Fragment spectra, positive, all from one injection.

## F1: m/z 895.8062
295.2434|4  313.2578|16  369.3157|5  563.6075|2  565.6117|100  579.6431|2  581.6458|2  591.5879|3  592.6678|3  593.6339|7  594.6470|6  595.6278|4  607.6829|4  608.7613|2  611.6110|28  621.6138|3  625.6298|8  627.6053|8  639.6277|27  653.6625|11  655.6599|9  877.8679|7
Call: Composition C59H107O5+; not identified further. This scan alone may not settle the call. Observed at 72.3 min.

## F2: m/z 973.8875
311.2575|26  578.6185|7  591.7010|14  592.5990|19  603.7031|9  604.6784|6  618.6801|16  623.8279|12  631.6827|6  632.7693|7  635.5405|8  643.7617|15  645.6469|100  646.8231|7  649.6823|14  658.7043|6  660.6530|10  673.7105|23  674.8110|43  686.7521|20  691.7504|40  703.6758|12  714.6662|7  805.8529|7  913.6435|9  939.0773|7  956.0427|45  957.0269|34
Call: Ion formula probably C61H117N2O6+. Another ion of the same compound would help confirm this. Observed at 72.6 min.

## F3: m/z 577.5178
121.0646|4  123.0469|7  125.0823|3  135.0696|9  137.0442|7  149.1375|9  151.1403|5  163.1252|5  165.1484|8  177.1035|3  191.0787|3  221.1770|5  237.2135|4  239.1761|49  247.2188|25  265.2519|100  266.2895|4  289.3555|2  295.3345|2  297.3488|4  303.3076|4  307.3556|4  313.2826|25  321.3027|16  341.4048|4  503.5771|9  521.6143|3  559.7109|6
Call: Ion formula probably C37H69O4+. Observed at 72.5 min.

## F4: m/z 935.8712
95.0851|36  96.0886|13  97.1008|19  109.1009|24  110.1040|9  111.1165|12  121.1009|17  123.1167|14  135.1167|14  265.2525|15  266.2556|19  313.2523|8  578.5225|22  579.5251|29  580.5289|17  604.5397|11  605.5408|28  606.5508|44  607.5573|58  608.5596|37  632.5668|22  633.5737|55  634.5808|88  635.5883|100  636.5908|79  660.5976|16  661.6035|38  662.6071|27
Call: By mass alone: 135.1167 C10H15+, 123.1167 C9H15+, 121.1009 C9H13+, 111.1165 C8H15+, 109.1009 C8H13+, 97.1008 C7H13+, 95.0851 C7H11+. Observed at 72.5 min.

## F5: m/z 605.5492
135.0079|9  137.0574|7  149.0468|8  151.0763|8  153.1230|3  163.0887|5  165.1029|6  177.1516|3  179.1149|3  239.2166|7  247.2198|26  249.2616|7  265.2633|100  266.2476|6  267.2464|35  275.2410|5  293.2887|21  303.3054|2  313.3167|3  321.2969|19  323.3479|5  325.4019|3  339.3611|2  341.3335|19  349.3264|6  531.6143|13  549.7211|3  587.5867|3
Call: Composition C39H73O4+; not identified further. This scan alone may not settle the call. Some main peaks are unassigned, so the spectrum may be mixed. Observed at 72.5 min.

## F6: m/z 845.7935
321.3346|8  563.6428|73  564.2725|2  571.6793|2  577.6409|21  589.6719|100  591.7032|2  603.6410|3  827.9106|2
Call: Ion formula probably C55H105O5+. This scan alone may not settle the call. Observed at 72.3 min.

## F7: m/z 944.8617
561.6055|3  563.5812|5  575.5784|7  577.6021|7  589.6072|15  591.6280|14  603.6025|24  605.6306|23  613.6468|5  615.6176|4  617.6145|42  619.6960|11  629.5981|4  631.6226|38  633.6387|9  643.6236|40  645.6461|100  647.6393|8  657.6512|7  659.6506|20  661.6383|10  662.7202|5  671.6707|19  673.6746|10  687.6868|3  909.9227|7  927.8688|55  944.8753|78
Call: Ion formula probably C60H114NO6+. Observed at 72.3 min.

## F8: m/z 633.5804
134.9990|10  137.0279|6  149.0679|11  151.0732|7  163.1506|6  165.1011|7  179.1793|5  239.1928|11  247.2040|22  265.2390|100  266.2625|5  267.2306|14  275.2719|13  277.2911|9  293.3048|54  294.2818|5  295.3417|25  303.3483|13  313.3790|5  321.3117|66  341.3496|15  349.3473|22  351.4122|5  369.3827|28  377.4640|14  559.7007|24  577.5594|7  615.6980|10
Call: Ion formula probably C41H77O4+. This scan alone may not settle the call. Some main peaks are unassigned, so the spectrum may be mixed. Observed at 72.6 min.

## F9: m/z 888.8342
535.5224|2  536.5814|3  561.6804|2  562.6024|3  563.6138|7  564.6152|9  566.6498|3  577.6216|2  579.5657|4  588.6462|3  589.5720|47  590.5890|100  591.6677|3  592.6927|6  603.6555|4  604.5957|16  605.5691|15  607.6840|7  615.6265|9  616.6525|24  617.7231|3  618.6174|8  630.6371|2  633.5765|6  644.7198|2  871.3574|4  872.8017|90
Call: Ion formula probably C57H110NO5+. This scan alone may not settle the call. Confidence 0.71. Observed at 72.4 min.
Annotated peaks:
  563.6138 C39H79O+
  590.5890 C39H76NO2+
  618.6174 C41H80NO2+
  872.8017 C56H106NO5+ loss of CH4

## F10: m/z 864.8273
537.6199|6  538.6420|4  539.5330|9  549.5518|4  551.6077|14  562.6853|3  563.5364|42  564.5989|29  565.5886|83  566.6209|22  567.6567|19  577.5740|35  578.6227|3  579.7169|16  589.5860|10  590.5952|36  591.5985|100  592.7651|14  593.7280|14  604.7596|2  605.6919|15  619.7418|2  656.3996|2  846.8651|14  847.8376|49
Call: Ion formula probably C55H108NO5+. The selected precursor is its M+2 isotope peak. Observed at 72.5 min.

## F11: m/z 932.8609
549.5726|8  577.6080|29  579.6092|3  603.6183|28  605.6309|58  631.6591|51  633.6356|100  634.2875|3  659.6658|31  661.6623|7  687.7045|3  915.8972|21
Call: Ion formula probably C59H114NO6+. Observed at 72.6 min.

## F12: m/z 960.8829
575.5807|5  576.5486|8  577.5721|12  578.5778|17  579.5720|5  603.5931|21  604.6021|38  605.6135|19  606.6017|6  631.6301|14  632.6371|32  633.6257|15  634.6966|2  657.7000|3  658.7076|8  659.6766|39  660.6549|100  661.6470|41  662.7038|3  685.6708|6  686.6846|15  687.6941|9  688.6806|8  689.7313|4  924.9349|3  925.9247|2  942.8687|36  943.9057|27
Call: Composition C61H116NO6+; not identified further. The selected precursor is its M+2 isotope peak. Observed at 72.5 min.

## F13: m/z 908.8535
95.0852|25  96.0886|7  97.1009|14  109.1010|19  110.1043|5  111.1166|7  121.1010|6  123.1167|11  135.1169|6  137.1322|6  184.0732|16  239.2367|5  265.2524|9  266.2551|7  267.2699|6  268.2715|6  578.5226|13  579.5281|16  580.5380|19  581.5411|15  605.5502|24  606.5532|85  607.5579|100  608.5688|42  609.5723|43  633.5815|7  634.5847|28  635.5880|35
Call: Ion formula probably C57H112NO6+. The selected precursor is its M+2 isotope peak. Observed at 72.4 min.

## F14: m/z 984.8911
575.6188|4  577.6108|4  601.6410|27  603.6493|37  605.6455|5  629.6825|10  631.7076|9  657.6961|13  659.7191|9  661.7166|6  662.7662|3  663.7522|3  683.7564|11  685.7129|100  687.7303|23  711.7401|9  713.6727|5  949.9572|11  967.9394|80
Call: Ion formula probably C63H118NO6+. This scan alone may not settle the call. Observed at 72.6 min.

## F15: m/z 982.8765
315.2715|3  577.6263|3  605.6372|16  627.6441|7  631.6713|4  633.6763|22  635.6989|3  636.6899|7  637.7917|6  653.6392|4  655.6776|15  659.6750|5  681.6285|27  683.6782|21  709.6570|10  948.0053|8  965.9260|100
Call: Ion formula probably C63H116NO6+. Observed at 72.2 min.

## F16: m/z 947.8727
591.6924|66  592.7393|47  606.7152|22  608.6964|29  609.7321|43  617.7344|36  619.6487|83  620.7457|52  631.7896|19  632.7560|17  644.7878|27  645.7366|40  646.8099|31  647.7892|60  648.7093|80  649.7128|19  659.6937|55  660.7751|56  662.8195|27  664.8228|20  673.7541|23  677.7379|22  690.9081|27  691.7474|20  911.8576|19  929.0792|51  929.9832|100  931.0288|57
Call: Ion formula probably C59H115N2O6+. Another ion of the same compound would help confirm this. Observed at 72.5 min.

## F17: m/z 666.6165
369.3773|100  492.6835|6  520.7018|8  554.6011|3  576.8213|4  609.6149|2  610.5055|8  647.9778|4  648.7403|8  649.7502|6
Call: Ion formula probably C45H80NO2+. This scan alone may not settle the call. Some main peaks are unassigned, so the spectrum may be mixed. Observed at 72.6 min.

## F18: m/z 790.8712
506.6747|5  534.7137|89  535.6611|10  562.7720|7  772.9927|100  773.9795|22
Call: Ion formula probably C54H112NO+. This scan alone may not settle the call. Observed at 72.6 min.

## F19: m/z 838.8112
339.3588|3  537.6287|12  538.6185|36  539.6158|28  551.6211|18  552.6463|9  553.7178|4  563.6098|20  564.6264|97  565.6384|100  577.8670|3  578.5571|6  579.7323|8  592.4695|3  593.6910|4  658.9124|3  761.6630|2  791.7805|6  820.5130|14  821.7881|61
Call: Ion formula probably C53H106NO5+. The selected precursor is its M+2 isotope peak. Observed at 72.3 min.

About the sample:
Source: Homo sapiens
Mass spectrometer: LTQ Orbitrap Velos
Study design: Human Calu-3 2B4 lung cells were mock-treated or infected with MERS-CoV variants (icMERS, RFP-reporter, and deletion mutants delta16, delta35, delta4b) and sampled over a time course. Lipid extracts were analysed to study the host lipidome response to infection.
Run details: material: Calu-3 2B4 cells; treatment: mock infection; method: lipidomics, positive mode; time: 0 hours
Study: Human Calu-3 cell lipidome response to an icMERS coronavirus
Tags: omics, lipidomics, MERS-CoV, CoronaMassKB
